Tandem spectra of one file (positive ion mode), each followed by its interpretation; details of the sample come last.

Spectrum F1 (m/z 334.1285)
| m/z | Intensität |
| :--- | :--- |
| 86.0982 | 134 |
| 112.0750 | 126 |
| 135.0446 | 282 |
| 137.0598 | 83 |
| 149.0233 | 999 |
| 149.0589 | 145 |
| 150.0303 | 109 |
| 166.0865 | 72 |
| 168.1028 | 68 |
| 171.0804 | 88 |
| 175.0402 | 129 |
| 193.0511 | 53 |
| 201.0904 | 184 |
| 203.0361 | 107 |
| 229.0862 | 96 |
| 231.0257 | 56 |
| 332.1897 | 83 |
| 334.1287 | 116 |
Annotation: Best ion formula, uncertain: C17H20NO6+. It comes off at 287 s.
Peak assignments: m/z 112.0750 C6H10NO+; m/z 137.0598 C8H9O2+; m/z 149.0233 C8H5O3+; m/z 166.0865 C9H12NO2+; m/z 168.1028 C9H14NO2+; m/z 171.0804 C12H11O+; m/z 175.0402 C10H7O3+; m/z 229.0862 C14H13O3+; m/z 334.1287 C17H20NO6+ precursor
Structure candidates for C17H16O6 [M+NH4]+, most likely first: 11% 1,3-benzodioxol-5-yl-(3,4,5-trimethoxyphenyl)methanone, COc1cc(C(=O)c2ccc3c(c2)OCO3)cc(OC)c1OC; 89% none of these

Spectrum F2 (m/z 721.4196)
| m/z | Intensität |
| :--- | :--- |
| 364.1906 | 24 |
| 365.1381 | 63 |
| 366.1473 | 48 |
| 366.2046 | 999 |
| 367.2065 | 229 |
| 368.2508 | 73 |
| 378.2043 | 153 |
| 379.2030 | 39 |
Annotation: Candidate ion formulas, none certain: C38H62N2O9P+ 0.10. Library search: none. It comes off at 446 s.

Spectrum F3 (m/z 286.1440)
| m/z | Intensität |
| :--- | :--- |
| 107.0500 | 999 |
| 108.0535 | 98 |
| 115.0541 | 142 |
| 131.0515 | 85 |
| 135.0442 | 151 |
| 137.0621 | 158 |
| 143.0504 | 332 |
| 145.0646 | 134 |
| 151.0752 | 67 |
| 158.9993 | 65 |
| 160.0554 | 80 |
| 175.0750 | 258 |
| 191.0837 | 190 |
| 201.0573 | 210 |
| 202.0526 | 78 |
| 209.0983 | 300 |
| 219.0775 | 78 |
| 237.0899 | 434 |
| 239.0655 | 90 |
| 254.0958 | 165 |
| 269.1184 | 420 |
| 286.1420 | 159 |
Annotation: Best ion formula, uncertain: C17H20NO3+. The call may need more than this one scan. It comes off at 185 s.
Peak assignments: m/z 107.0500 C7H7O+; m/z 115.0541 C9H7+; m/z 143.0504 C10H7O+; m/z 145.0646 C10H9O+; m/z 151.0752 C9H11O2+; m/z 175.0750 C11H11O2+; m/z 269.1184 C17H17O3+; m/z 286.1420 C17H20NO3+ precursor

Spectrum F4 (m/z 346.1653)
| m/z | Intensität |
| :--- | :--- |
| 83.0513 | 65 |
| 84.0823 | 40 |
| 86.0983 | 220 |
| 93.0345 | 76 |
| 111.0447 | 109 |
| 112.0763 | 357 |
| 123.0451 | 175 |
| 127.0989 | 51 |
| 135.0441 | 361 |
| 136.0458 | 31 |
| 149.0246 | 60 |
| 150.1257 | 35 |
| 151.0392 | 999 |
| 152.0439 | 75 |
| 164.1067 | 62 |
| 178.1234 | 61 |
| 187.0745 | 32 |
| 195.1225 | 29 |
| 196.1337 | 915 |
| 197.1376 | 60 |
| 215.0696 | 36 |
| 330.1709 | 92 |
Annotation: C19H24NO5+; most likely C19H23NO5 as [M+H]+. No structure assigned. It comes off at 280 s.
Peak assignments: m/z 93.0345 C6H5O+; m/z 111.0447 C6H7O2+; m/z 112.0763 C6H10NO+; m/z 123.0451 C7H7O2+; m/z 149.0246 C8H5O3+; m/z 151.0392 C8H7O3+; m/z 164.1067 C10H14NO+; m/z 178.1234 C11H16NO+; m/z 196.1337 C11H18NO2+
Structure candidates for C19H23NO5 [M+H]+, most likely first: 17% O=C(C=CC=CC(O)C(O)c1ccc2c(c1)OCO2)N1CCCCC1 (in silico); 83% none of these

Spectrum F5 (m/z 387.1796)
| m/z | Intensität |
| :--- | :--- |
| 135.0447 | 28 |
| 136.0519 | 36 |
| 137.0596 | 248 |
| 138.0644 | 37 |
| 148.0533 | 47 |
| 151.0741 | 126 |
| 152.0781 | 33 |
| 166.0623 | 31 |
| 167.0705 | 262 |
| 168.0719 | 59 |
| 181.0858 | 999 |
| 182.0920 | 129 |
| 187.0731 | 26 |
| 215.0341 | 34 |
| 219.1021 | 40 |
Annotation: C22H27O6+; most likely C22H26O6 as [M+H]+. No structure assigned. It comes off at 296 s.
Peak assignments: m/z 137.0596 C8H9O2+; m/z 167.0705 C9H11O3+; m/z 181.0858 C10H13O3+; m/z 219.1021 C13H15O3+

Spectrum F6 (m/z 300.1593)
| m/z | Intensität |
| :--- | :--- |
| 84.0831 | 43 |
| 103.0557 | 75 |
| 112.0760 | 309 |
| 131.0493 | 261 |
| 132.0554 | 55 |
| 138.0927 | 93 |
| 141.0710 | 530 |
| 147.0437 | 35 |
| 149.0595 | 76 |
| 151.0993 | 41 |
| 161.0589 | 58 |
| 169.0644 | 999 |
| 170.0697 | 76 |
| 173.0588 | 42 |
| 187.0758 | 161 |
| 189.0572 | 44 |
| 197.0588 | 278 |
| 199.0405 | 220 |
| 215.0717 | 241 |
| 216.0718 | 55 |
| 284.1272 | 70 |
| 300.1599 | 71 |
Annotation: Best ion formula, uncertain: C18H22NO3+. The call may need more than this one scan. It comes off at 318 s.
Peak assignments: m/z 112.0760 C6H10NO+; m/z 131.0493 C9H7O+; m/z 141.0710 C11H9+; m/z 149.0595 C9H9O2+; m/z 169.0644 C12H9O+; m/z 187.0758 C12H11O2+; m/z 215.0717 C13H11O3+; m/z 300.1599 C18H22NO3+ precursor

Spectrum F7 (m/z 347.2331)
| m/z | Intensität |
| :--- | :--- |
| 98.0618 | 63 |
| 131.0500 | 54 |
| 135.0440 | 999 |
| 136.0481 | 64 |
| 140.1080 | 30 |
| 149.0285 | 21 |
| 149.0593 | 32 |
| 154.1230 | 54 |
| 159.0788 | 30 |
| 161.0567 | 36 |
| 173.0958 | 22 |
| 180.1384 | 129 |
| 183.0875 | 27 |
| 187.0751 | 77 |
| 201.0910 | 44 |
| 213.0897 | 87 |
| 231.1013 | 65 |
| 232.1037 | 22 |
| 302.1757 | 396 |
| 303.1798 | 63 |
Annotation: C20H31N2O3+; most likely C20H30N2O3 as [M+H]+. No structure assigned. It comes off at 374 s.
Peak assignments: m/z 131.0500 C9H7O+; m/z 154.1230 C9H16NO+; m/z 180.1384 C11H18NO+; m/z 187.0751 C12H11O2+; m/z 201.0910 C13H13O2+; m/z 231.1013 C14H15O3+; m/z 302.1757 C18H24NO3+

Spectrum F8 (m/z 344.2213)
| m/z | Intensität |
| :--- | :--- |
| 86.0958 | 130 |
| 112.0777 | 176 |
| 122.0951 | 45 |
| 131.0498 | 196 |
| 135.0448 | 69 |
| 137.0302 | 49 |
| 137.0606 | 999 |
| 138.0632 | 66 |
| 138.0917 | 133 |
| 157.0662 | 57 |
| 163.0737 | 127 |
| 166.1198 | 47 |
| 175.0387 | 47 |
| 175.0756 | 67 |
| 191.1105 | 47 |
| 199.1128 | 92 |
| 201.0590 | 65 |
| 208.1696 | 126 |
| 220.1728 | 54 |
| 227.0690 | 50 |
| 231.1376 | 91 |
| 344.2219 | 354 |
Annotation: C21H30NO3+; most likely C21H29NO3 as [M+H]+. No structure assigned. Likely class: Phenols. It comes off at 385 s.
Peak assignments: m/z 86.0958 C5H12N+; m/z 131.0498 C9H7O+; m/z 137.0606 C8H9O2+; m/z 138.0917 C8H12NO+; m/z 175.0387 C10H7O3+; m/z 175.0756 C11H11O2+; m/z 199.1128 C14H15O+; m/z 208.1696 C13H22NO+; m/z 231.1376 C15H19O2+; m/z 344.2219 C21H30NO3+ precursor
Structure candidates for C21H29NO3 [M+H]+, most likely first: 18% COc1cc(C=CCCCCC=CC(=O)N2CCCCC2)ccc1O (in silico); 82% none of these

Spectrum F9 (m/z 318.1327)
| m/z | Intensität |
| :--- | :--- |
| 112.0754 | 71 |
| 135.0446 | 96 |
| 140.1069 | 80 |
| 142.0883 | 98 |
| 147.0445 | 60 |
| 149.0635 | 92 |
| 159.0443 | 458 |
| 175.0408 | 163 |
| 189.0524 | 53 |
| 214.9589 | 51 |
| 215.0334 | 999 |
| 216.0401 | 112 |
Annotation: Best ion formula, uncertain: C17H20NO5+. It comes off at 260 s.

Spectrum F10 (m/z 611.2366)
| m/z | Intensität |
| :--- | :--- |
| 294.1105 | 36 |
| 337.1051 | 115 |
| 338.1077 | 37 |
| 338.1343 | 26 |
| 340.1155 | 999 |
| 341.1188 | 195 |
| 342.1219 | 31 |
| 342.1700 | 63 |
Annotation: Best ion formula, uncertain: C33H36N2NaO8+. This ion alone may not settle the call. It comes off at 337 s.
Peak assignments: m/z 337.1051 C18H18NaO5+; m/z 340.1155 C17H19NNaO5+; m/z 342.1700 C20H24NO4+

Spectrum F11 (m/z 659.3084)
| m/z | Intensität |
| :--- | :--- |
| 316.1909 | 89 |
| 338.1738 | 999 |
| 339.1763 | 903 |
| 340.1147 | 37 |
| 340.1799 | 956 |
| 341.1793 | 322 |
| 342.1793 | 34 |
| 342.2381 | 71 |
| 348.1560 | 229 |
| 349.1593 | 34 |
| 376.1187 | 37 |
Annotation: Candidate ion formulas, none certain: C37H47N4O3S2+ 0.55. Top candidate: [M+H]+ of C37H46N4O3S2. Under C37H47N4O3S2+: assigned ions: 341.1793 C19H25N4S+, 339.1763 C25H23O+, 316.1909 C19H26NO3+. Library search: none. It comes off at 400 s.

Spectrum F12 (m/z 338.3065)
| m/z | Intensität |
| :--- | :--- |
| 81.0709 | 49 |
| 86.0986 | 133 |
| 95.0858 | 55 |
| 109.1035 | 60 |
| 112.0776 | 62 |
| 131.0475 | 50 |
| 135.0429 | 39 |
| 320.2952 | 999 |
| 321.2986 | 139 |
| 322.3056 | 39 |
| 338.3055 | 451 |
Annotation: Candidate ion formulas, none certain: C21H40NO2+ 0.71. Top candidate: [M+H]+ of C21H39NO2. Under C21H40NO2+: fragment formulas: 320.2952 C21H38NO+, 95.0858 C7H11+, 81.0709 C6H9+. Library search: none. It comes off at 450 s.

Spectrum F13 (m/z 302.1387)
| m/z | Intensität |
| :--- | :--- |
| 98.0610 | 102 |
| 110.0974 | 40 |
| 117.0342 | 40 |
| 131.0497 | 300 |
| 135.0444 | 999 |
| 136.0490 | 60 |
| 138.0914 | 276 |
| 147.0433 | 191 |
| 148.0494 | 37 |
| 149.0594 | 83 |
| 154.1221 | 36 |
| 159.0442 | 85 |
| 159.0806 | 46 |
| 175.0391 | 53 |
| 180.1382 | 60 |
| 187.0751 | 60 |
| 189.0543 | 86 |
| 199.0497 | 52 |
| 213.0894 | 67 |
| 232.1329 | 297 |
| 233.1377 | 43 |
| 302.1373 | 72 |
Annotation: C17H20NO4+; most likely C17H19NO4 as [M+H]+. No structure assigned. It comes off at 372 s.
Peak assignments: m/z 98.0610 C5H8NO+; m/z 110.0974 C7H12N+; m/z 117.0342 C8H5O+; m/z 131.0497 C9H7O+; m/z 138.0914 C8H12NO+; m/z 149.0594 C9H9O2+; m/z 159.0442 C10H7O2+; m/z 159.0806 C11H11O+; m/z 175.0391 C10H7O3+; m/z 187.0751 C12H11O2+; m/z 189.0543 C11H9O3+; m/z 232.1329 C14H18NO2+; m/z 302.1373 C17H20NO4+ precursor

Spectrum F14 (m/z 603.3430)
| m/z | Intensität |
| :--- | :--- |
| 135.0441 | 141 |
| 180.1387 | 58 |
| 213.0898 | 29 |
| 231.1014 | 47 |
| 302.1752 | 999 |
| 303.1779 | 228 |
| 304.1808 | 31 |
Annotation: Best ion formula, uncertain: C36H47N2O6+. This ion alone may not settle the call. It comes off at 374 s.
Peak assignments: m/z 180.1387 C11H18NO+; m/z 231.1014 C14H15O3+; m/z 302.1752 C18H24NO3+

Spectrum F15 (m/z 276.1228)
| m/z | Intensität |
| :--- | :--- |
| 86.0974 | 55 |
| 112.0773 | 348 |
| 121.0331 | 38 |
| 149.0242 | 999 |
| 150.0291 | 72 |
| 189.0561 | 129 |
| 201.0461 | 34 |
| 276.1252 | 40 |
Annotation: Best ion formula, uncertain: C15H18NO4+. It comes off at 294 s.
Peak assignments: m/z 86.0974 C5H12N+; m/z 149.0242 C8H5O3+; m/z 276.1252 C15H18NO4+ precursor

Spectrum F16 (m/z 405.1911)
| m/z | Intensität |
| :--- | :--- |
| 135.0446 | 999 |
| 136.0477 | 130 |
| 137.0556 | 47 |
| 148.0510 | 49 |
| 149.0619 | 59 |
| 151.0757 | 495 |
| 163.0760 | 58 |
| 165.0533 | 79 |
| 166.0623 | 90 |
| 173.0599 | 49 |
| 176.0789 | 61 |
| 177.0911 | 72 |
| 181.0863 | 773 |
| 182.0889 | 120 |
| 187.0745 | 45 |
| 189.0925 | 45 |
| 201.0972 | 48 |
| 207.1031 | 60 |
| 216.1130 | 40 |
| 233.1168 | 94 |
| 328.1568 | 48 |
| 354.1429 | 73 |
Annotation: [M+H]+ of C22H28O7; best candidate, uncertain: dihydroclusin, COc1cc(CC(CO)C(CO)Cc2ccc3c(c2)OCO3)cc(OC)c1OC. It comes off at 316 s.
Peak assignments: m/z 151.0757 C9H11O2+; m/z 163.0760 C10H11O2+; m/z 173.0599 C11H9O2+; m/z 177.0911 C11H13O2+; m/z 181.0863 C10H13O3+; m/z 233.1168 C14H17O3+
Structure candidates for C22H28O7 [M+H]+, most likely first: 68% dihydroclusin, COc1cc(CC(CO)C(CO)Cc2ccc3c(c2)OCO3)cc(OC)c1OC; 32% none of these

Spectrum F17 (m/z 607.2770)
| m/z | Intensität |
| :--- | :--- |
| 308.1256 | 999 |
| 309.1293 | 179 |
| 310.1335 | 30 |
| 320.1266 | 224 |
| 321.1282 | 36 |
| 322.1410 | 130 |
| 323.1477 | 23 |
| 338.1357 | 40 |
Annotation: C35H40N2NaO6+; most likely C35H40N2O6 as [M+Na]+. No structure assigned. This ion alone may not settle the call. It comes off at 366 s.
Peak assignments: m/z 308.1256 C17H19NNaO3+; m/z 320.1266 C18H19NNaO3+; m/z 322.1410 C17H22O6+•

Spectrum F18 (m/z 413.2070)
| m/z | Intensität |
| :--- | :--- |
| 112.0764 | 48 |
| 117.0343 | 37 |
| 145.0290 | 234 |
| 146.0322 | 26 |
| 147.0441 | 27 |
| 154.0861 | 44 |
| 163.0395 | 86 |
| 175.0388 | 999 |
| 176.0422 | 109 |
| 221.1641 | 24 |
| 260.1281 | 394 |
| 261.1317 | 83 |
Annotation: C23H29N2O5+; most likely C23H28N2O5 as [M+H]+. No structure assigned. It comes off at 346 s.
Peak assignments: m/z 112.0764 C6H10NO+; m/z 145.0290 C9H5O2+; m/z 154.0861 C8H12NO2+; m/z 163.0395 C9H7O3+; m/z 175.0388 C10H7O3+; m/z 260.1281 C15H18NO3+

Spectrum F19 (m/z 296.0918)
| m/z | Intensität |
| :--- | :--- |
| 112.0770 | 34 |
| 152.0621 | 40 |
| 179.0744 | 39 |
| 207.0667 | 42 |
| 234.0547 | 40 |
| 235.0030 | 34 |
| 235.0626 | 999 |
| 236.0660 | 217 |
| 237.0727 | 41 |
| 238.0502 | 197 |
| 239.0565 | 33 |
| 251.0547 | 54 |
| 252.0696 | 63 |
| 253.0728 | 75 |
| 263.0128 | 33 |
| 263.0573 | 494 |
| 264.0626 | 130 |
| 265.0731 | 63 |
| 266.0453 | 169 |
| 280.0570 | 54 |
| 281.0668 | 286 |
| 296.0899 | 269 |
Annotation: [M+H]+ of C17H13NO4; a weak lead is Piperolactam D, COc1c(OC)c(O)c2c3c(cc4ccccc42)NC(=O)c13 or something close to it. It comes off at 327 s.
Peak assignments: m/z 234.0547 C15H8NO2+; m/z 235.0626 C15H9NO2+•; m/z 238.0502 C14H8NO3+; m/z 263.0573 C16H9NO3+•; m/z 266.0453 C15H8NO4+; m/z 296.0899 C17H14NO4+ precursor

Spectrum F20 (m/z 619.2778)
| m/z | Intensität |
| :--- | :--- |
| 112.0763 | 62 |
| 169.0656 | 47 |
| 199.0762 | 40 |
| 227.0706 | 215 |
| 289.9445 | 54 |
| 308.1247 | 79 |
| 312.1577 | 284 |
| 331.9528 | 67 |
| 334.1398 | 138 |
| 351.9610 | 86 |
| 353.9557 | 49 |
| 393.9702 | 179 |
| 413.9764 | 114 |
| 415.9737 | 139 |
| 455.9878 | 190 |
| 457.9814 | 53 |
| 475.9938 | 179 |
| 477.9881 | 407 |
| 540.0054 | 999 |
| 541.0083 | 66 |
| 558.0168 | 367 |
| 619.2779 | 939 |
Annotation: The ion is C36H40N2NaO6+. This ion alone may not settle the call. Much of the strong signal is not assigned to this ion. It comes off at 460 s.

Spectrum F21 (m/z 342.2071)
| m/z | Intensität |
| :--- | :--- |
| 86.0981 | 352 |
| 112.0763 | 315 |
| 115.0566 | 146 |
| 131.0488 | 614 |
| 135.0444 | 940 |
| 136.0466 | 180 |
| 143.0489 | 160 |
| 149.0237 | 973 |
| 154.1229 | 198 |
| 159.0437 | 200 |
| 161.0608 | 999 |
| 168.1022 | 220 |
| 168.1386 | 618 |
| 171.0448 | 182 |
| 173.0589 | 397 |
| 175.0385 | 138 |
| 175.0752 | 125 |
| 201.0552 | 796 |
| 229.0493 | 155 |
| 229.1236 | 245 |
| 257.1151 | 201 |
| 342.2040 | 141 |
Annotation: Best ion formula, uncertain: C21H28NO3+. It comes off at 355 s.
Peak assignments: m/z 112.0763 C6H10NO+; m/z 131.0488 C9H7O+; m/z 143.0489 C10H7O+; m/z 149.0237 C8H5O3+; m/z 154.1229 C9H16NO+; m/z 159.0437 C10H7O2+; m/z 161.0608 C10H9O2+; m/z 168.1022 C9H14NO2+; m/z 168.1386 C10H18NO+; m/z 171.0448 C11H7O2+; m/z 175.0385 C10H7O3+; m/z 175.0752 C11H11O2+; m/z 201.0552 C12H9O3+; m/z 229.1236 C15H17O2+; m/z 342.2040 C21H28NO3+ precursor

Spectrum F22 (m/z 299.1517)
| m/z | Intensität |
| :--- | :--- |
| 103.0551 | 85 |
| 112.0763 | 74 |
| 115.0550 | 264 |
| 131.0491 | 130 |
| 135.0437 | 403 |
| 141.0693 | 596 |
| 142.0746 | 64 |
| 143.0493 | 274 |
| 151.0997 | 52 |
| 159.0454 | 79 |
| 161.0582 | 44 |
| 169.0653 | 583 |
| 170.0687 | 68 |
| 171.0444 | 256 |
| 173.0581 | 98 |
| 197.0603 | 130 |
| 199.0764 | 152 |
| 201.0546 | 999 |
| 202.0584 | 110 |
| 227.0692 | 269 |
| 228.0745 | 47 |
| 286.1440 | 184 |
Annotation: Low-mass fragments fit 115.0550 C9H7+, 112.0763 C6H10NO+. Formula: undetermined. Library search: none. It comes off at 424 s.

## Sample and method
Source given for the study: food metagenome
Acquired on: maXis
This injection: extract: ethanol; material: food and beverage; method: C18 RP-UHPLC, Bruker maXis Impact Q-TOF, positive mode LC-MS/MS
Title: Global Foodomics dataset 3500
